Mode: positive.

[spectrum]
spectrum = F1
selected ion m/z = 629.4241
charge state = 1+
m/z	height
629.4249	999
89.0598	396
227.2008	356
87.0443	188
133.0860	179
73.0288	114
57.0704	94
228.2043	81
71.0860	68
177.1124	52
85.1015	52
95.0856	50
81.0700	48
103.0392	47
Candidate ion formulas, none certain: C34H61O10+ (95% of fragment height). Small ions: 103.0392 C4H7O3+, 95.0856 C7H11+, 89.0598 C4H9O2+, 87.0443 C4H7O2+, 85.1015 C6H13+, 81.0700 C6H9+, 73.0288 C3H5O2+, 71.0860 C5H11+, 57.0704 C4H9+. Possible markers: 89.0598 (polyethylene glycol unit). RT = 437 s

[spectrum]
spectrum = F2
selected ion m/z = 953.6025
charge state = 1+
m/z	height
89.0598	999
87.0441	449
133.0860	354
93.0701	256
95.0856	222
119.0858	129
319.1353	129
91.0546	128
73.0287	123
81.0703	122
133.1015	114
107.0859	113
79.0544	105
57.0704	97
Small ions: 119.0858 C9H11+, 107.0859 C8H11+, 95.0856 C7H11+, 93.0701 C7H9+, 91.0546 C7H7+, 89.0598 C4H9O2+, 87.0441 C4H7O2+, 81.0703 C6H9+, 79.0544 C6H7+, 73.0287 C3H5O2+, 57.0704 C4H9+. Possible markers: 89.0598 (polyethylene glycol unit). RT = 481 s

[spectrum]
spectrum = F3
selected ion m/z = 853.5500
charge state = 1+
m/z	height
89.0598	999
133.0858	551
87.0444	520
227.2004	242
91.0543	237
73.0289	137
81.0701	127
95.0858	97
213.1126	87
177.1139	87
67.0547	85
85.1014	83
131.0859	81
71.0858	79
Small ions: 131.0859 C10H11+, 95.0858 C7H11+, 91.0543 C7H7+, 89.0598 C4H9O2+, 87.0444 C4H7O2+, 85.1014 C6H13+, 81.0701 C6H9+, 73.0289 C3H5O2+, 71.0858 C5H11+, 67.0547 C5H7+. Possible markers: 91.0543 (benzyl or tropylium), 89.0598 (polyethylene glycol unit). RT = 444 s

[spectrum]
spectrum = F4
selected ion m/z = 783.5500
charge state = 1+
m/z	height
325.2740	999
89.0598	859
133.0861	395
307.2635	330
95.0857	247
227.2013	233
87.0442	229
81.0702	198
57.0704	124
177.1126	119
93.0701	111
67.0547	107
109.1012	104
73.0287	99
Small ions: 109.1012 C8H13+, 95.0857 C7H11+, 93.0701 C7H9+, 89.0598 C4H9O2+, 87.0442 C4H7O2+, 81.0702 C6H9+, 73.0287 C3H5O2+, 67.0547 C5H7+, 57.0704 C4H9+. Possible markers: 89.0598 (polyethylene glycol unit). RT = 431 s

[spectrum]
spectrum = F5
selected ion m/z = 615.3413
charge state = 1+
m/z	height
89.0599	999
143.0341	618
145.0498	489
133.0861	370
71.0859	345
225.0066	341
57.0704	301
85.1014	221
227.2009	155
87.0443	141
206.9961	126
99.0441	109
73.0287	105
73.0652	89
Small ions: 89.0599 C4H9O2+, 87.0443 C4H7O2+, 85.1014 C6H13+, 73.0652 C4H9O+, 73.0287 C3H5O2+, 71.0859 C5H11+, 57.0704 C4H9+. Possible markers: 89.0599 (polyethylene glycol unit). RT = 455 s

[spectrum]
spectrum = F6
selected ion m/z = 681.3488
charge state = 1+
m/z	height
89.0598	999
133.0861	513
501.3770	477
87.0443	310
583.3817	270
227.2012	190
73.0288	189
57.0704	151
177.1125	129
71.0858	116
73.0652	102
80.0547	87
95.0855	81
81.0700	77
Candidate ion formulas, none certain: C36H57O8S2+ (96% of fragment height). Small ions: 95.0855 C7H11+, 89.0598 C4H9O2+, 87.0443 C4H7O2+, 81.0700 C6H9+, 73.0288 C3H5O2+, 71.0858 C5H11+, 57.0704 C4H9+. Possible markers: 89.0598 (polyethylene glycol unit). RT = 458 s

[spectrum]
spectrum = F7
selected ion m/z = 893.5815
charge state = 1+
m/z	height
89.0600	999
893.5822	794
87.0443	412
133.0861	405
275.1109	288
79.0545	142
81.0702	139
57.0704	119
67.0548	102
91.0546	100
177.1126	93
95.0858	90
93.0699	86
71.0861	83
Tentatively CCCCCCCCCCCCCCCCCC(=O)OCCOCCOCCOCCOCCOCCOCCOCCOCCOCCOCCOCCOCC(=O)O or a related isomer (C44H86O16, [M+Na]+). Class: Carboxylic acids and derivatives. Another ion of the same compound would help confirm this. RT = 520 s.
Peak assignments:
  57.0704: C4H9+
  67.0548: C5H7+
  71.0861: C5H11+
  79.0545: C6H7+
  81.0702: C6H9+
  87.0443: C4H7O2+
  89.0600: C4H9O2+
  91.0546: C7H7+
  93.0699: C7H9+
  95.0858: C7H11+
  275.1109: C10H20NaO7+
  893.5822: C44H86NaO16+ precursor

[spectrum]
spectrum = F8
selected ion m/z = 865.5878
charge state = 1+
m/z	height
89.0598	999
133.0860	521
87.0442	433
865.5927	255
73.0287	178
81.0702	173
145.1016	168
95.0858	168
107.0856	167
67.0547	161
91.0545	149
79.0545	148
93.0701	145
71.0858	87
Small ions: 145.1016 C11H13+, 107.0856 C8H11+, 95.0858 C7H11+, 93.0701 C7H9+, 91.0545 C7H7+, 89.0598 C4H9O2+, 87.0442 C4H7O2+, 81.0702 C6H9+, 79.0545 C6H7+, 73.0287 C3H5O2+, 71.0858 C5H11+, 67.0547 C5H7+. Possible markers: 89.0598 (polyethylene glycol unit). RT = 503 s

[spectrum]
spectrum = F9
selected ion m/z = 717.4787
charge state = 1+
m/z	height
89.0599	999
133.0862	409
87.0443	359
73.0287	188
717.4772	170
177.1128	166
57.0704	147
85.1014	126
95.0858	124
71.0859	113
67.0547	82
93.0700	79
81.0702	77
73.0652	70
Candidate ion formulas, none certain: C38H69O12+ (93% of fragment height). Small ions: 95.0858 C7H11+, 93.0700 C7H9+, 89.0599 C4H9O2+, 87.0443 C4H7O2+, 85.1014 C6H13+, 81.0702 C6H9+, 73.0652 C4H9O+, 73.0287 C3H5O2+, 71.0859 C5H11+, 67.0547 C5H7+, 57.0704 C4H9+. Possible markers: 89.0599 (polyethylene glycol unit). RT = 456 s

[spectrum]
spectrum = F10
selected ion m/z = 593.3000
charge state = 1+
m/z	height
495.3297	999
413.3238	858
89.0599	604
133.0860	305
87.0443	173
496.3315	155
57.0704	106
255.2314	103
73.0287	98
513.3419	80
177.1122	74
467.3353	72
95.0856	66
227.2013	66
Small ions: 95.0856 C7H11+, 89.0599 C4H9O2+, 87.0443 C4H7O2+, 73.0287 C3H5O2+, 57.0704 C4H9+. Possible markers: 89.0599 (polyethylene glycol unit). RT = 452 s

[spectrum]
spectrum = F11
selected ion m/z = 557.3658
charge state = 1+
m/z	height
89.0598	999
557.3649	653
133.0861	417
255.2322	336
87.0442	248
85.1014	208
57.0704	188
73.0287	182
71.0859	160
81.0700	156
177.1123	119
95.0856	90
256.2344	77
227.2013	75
Candidate ion formulas, none certain: C30H53O9+ (93% of fragment height). Small ions: 95.0856 C7H11+, 89.0598 C4H9O2+, 87.0442 C4H7O2+, 85.1014 C6H13+, 81.0700 C6H9+, 73.0287 C3H5O2+, 71.0859 C5H11+, 57.0704 C4H9+. Possible markers: 89.0598 (polyethylene glycol unit). RT = 433 s

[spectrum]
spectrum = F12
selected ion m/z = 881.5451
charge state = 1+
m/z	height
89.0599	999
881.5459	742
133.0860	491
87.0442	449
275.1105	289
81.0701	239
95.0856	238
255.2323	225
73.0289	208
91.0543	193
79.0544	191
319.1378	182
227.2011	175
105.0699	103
Small ions: 105.0699 C8H9+, 95.0856 C7H11+, 91.0543 C7H7+, 89.0599 C4H9O2+, 87.0442 C4H7O2+, 81.0701 C6H9+, 79.0544 C6H7+, 73.0289 C3H5O2+. Possible markers: 91.0543 (benzyl or tropylium), 89.0599 (polyethylene glycol unit). RT = 441 s

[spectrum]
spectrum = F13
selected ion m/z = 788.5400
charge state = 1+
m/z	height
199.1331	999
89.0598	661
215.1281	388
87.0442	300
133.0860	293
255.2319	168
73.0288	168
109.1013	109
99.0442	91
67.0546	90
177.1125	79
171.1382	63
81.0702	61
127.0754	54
C38H78NO15+; most likely C38H74O15 as [M+NH4]+. No structure assigned. RT = 455 s.
Peak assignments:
  67.0546: C5H7+
  73.0288: C3H5O2+
  81.0702: C6H9+
  87.0442: C4H7O2+
  89.0598: C4H9O2+
  99.0442: C5H7O2+
  109.1013: C8H13+
  127.0754: C7H11O2+
  171.1382: C10H19O2+
  199.1331: C11H19O3+
  215.1281: C11H19O4+
  255.2319: C16H31O2+

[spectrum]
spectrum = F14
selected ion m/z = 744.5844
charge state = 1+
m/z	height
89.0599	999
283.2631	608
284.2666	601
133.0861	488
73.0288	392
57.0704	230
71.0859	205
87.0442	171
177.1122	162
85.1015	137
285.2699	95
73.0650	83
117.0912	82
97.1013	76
Likely CCCCCCCCCCCCCCCCOCCOCCOCCOCCOCCOCCOCCOCCOCCOCCOCCO or a close isomer (C38H78O12, [M+NH4]+). RT = 511 s.
Peak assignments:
  57.0704: C4H9+
  71.0859: C5H11+
  73.0288: C3H5O2+
  73.0650: C4H9O+
  85.1015: C6H13+
  87.0442: C4H7O2+
  89.0599: C4H9O2+
  97.1013: C7H13+
  117.0912: C6H13O2+
  283.2631: C18H35O2+
Candidates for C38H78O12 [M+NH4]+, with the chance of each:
  CCCCCCCCCCCCCCCCOCCOCCOCCOCCOCCOCCOCCOCCOCCOCCOCCO, p=0.73
  something else, p=0.27

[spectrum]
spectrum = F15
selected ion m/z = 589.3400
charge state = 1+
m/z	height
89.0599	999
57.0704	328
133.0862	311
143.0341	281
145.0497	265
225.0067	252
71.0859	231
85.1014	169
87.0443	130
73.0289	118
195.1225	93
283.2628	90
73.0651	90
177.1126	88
Small ions: 89.0599 C4H9O2+, 87.0443 C4H7O2+, 85.1014 C6H13+, 73.0289 C3H5O2+, 71.0859 C5H11+, 57.0704 C4H9+. Possible markers: 89.0599 (polyethylene glycol unit). RT = 452 s

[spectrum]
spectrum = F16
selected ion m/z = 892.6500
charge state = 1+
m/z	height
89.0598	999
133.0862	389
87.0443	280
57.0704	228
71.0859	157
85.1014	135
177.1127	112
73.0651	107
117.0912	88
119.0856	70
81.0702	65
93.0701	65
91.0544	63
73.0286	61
Small ions: 119.0856 C9H11+, 93.0701 C7H9+, 91.0544 C7H7+, 89.0598 C4H9O2+, 87.0443 C4H7O2+, 85.1014 C6H13+, 81.0702 C6H9+, 73.0286 C3H5O2+, 71.0859 C5H11+, 57.0704 C4H9+. Possible markers: 89.0598 (polyethylene glycol unit). RT = 461 s

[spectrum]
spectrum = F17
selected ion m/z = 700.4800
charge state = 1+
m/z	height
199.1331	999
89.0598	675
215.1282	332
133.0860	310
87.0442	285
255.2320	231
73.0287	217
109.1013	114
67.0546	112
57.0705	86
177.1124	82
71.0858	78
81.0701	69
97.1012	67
C34H70NO13+; most likely C34H66O13 as [M+NH4]+. No structure assigned. RT = 458 s.
Peak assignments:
  57.0705: C4H9+
  67.0546: C5H7+
  71.0858: C5H11+
  73.0287: C3H5O2+
  81.0701: C6H9+
  87.0442: C4H7O2+
  89.0598: C4H9O2+
  97.1012: C7H13+
  109.1013: C8H13+
  199.1331: C11H19O3+
  215.1282: C11H19O4+
  255.2320: C16H31O2+

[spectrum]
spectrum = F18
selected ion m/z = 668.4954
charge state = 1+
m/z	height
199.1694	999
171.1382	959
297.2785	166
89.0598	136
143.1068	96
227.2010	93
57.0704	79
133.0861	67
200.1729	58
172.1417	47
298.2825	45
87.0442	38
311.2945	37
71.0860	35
Tentatively CCCCCCCCCC(=O)OCCOCCOCCOCCOCCOCCOCCOCCOC(=O)CCCCCCC (C34H66O11, [M+NH4]+). RT = 504 s.
Peak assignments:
  57.0704: C4H9+
  89.0598: C4H9O2+
  143.1068: C8H15O2+
  171.1382: C10H19O2+
  199.1694: C12H23O2+
  227.2010: C14H27O2+
  297.2785: C19H37O2+
Candidates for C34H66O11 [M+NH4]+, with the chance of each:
  CCCCCCCCCC(=O)OCCOCCOCCOCCOCCOCCOCCOCCOC(=O)CCCCCCC, p=0.51
  CCCCCCCCCC(=O)OCCOCCOCCOCCOCCOCCOCCOCCOC(=O)C(CC)CCCC, p=0.18
  something else, p=0.31

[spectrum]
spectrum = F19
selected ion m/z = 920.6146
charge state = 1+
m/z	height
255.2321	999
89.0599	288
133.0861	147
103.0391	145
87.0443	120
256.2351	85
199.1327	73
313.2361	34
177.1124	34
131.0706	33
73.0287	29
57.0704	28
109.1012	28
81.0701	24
Small ions: 103.0391 C4H7O3+, 89.0599 C4H9O2+, 87.0443 C4H7O2+. Possible markers: 89.0599 (polyethylene glycol unit). RT = 442 s

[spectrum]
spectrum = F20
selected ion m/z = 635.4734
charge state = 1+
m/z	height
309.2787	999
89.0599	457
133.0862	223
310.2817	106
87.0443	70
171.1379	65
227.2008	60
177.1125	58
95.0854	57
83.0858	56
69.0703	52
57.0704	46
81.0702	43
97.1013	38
Tentatively CCCCCCCCC=CCCCCCCCC(=O)OCCOCCOCCOCCOCCOCCOCCOCCO or a related isomer (C34H66O10, [M+H]+). Class: Fatty Acyls. RT = 501 s.
Peak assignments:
  57.0704: C4H9+
  69.0703: C5H9+
  81.0702: C6H9+
  83.0858: C6H11+
  87.0443: C4H7O2+
  95.0854: C7H11+
  171.1379: C10H19O2+
  227.2008: C14H27O2+
  309.2787: C20H37O2+
Candidates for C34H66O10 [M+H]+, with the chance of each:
  CCCCCCCCC=CCCCCCCCC(=O)OCCOCCOCCOCCOCCOCCOCCOCCO, p=0.64
  something else, p=0.36

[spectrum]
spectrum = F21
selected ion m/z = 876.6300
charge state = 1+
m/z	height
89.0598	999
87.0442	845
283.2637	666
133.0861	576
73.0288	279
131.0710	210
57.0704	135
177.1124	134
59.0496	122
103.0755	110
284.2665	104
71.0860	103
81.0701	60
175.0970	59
Small ions: 131.0710 C6H11O3+, 89.0598 C4H9O2+, 87.0442 C4H7O2+, 81.0701 C6H9+, 73.0288 C3H5O2+, 71.0860 C5H11+, 59.0496 C3H7O+, 57.0704 C4H9+. Possible markers: 89.0598 (polyethylene glycol unit). RT = 485 s

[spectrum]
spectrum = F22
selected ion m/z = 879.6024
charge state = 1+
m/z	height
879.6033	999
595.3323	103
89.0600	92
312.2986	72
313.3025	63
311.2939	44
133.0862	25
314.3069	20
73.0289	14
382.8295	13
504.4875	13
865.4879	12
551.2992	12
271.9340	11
C44H88NaO15+; most likely C44H88O15 as [M+Na]+. No structure assigned. Another ion of the same compound would help confirm this. RT = 521 s.
Peak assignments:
  73.0289: C3H5O2+
  89.0600: C4H9O2+
  311.2939: C20H39O2+
  595.3323: C26H52NaO13+
  879.6033: C44H88NaO15+ precursor

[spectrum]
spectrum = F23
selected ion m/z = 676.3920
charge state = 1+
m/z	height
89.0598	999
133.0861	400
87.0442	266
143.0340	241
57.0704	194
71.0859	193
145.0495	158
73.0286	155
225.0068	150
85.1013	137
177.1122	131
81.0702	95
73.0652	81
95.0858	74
Candidate ion formulas, none certain: C33H58NO13+ (97% of fragment height). Small ions: 95.0858 C7H11+, 89.0598 C4H9O2+, 87.0442 C4H7O2+, 85.1013 C6H13+, 81.0702 C6H9+, 73.0652 C4H9O+, 73.0286 C3H5O2+, 71.0859 C5H11+, 57.0704 C4H9+. Possible markers: 89.0598 (polyethylene glycol unit). RT = 459 s

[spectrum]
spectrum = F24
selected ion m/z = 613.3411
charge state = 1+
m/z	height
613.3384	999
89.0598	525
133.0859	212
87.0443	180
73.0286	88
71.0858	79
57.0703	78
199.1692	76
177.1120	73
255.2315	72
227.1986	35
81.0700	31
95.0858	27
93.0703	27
Tentatively HO-PEG13-OH, OCCOCCOCCOCCOCCOCCOCCOCCOCCOCCOCCOCCOCCO (C26H54O14, [M+Na]+). Another ion of the same compound would help confirm this. RT = 483 s.
Peak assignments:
  57.0703: C4H9+
  71.0858: C5H11+
  73.0286: C3H5O2+
  81.0700: C6H9+
  87.0443: C4H7O2+
  89.0598: C4H9O2+
  93.0703: C7H9+
  95.0858: C7H11+
  199.1692: C12H23O2+
  255.2315: C16H31O2+
  613.3384: C26H54NaO14+ precursor

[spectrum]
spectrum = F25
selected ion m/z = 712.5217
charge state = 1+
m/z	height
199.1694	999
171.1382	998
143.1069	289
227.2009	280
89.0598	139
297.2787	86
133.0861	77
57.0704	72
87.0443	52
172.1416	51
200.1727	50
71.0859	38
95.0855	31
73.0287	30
Tentatively CCCCCCCCCC(=O)OCCOCCOCCOCCOCCOCCOCCOCCOCCOC(=O)CCCCCCC (C36H70O12, [M+NH4]+). RT = 501 s.
Peak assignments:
  57.0704: C4H9+
  87.0443: C4H7O2+
  89.0598: C4H9O2+
  143.1069: C8H15O2+
  171.1382: C10H19O2+
  199.1694: C12H23O2+
  227.2009: C14H27O2+
  297.2787: C19H37O2+
Candidates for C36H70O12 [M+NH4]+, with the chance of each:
  CCCCCCCCCC(=O)OCCOCCOCCOCCOCCOCCOCCOCCOCCOC(=O)CCCCCCC, p=0.66
  CCCCCCCCCC(=O)OCCOCCOCCOCCOCCOCCOCCOCCOCCOC(=O)C(CC)CCCC, p=0.14
  CCCCCCCCCCCC(=O)OCCOCCOCCOCCOCCOCCOCCOCCOCCOC(=O)CCCCC, p=0.03
  something else, p=0.17

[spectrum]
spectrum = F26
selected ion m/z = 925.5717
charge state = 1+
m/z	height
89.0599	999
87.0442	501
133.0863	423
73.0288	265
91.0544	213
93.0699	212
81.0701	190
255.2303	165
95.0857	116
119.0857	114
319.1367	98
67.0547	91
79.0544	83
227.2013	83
Small ions: 119.0857 C9H11+, 95.0857 C7H11+, 93.0699 C7H9+, 91.0544 C7H7+, 89.0599 C4H9O2+, 87.0442 C4H7O2+, 81.0701 C6H9+, 79.0544 C6H7+, 73.0288 C3H5O2+, 67.0547 C5H7+. Possible markers: 91.0544 (benzyl or tropylium), 89.0599 (polyethylene glycol unit). RT = 441 s

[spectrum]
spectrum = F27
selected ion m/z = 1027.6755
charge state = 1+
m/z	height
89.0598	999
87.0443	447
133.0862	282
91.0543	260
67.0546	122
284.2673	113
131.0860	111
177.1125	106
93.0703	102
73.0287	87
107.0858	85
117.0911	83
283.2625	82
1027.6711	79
Small ions: 131.0860 C10H11+, 107.0858 C8H11+, 93.0703 C7H9+, 91.0543 C7H7+, 89.0598 C4H9O2+, 87.0443 C4H7O2+, 73.0287 C3H5O2+, 67.0546 C5H7+. Possible markers: 91.0543 (benzyl or tropylium), 89.0598 (polyethylene glycol unit). RT = 477 s

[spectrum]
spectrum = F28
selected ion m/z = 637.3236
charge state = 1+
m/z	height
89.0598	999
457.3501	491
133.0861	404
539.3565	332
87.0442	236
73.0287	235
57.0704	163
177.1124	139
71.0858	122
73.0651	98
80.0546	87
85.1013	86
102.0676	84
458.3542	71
Candidate ion formulas, none certain: C30H53O12S+ (87% of fragment height). Small ions: 89.0598 C4H9O2+, 87.0442 C4H7O2+, 85.1013 C6H13+, 73.0287 C3H5O2+, 71.0858 C5H11+, 57.0704 C4H9+. Possible markers: 89.0598 (polyethylene glycol unit). RT = 455 s

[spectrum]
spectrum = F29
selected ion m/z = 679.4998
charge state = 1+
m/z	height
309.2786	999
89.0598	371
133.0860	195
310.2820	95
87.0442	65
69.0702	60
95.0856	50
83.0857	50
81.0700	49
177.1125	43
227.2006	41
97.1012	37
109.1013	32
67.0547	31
Tentatively CCCCCCCCC=CCCCCCCCC(=O)OCCOCCOCCOCCOCCOCCOCCOCCOCCO or a related isomer (C36H70O11, [M+H]+). Class: Fatty Acyls. RT = 499 s.
Peak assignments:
  69.0702: C5H9+
  81.0700: C6H9+
  83.0857: C6H11+
  87.0442: C4H7O2+
  89.0598: C4H9O2+
  95.0856: C7H11+
  227.2006: C14H27O2+
  309.2786: C20H37O2+
Candidates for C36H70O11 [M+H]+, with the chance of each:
  CCCCCCCCC=CCCCCCCCC(=O)OCCOCCOCCOCCOCCOCCOCCOCCOCCO, p=0.64
  something else, p=0.36

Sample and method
Acquired on: Q Exactive
Run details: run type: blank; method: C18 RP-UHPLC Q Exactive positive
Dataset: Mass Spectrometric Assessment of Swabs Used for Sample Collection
